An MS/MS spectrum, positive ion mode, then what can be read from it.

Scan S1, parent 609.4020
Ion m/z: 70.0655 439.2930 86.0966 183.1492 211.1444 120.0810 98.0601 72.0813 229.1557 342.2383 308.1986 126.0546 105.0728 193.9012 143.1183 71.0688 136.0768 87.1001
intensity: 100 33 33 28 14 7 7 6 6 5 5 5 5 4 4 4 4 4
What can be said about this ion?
By mass alone: 120.0810 C8H10N+, 98.0601 C5H8NO+, 86.0966 C5H12N+, 72.0813 C4H10N+, 70.0655 C4H8N+. Often a marker: 86.0966 (leucine or isoleucine immonium), 70.0655 (proline immonium); isomers are possible. Tentative formulas, best first: C35H53N4O5+ (score 0.08, explains 81%). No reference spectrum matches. Observed at 5.8 min.

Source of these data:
Organism: Bacteroides thetaiotaomicron
Mass spectrometer: Q Exactive
Preparation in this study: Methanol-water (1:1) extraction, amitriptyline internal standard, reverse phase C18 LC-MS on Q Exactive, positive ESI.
Medium: diluted BHI
Extract: methanol-water (1:1)
Time: 0 h
Method: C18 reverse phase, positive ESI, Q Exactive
Dose: 100 uL
Treatment: reference chemical mix
Strain: VPI-5482
Setting: anaerobic
Material: culture supernatant
Dataset: Bacteroides thetaiotaomicron
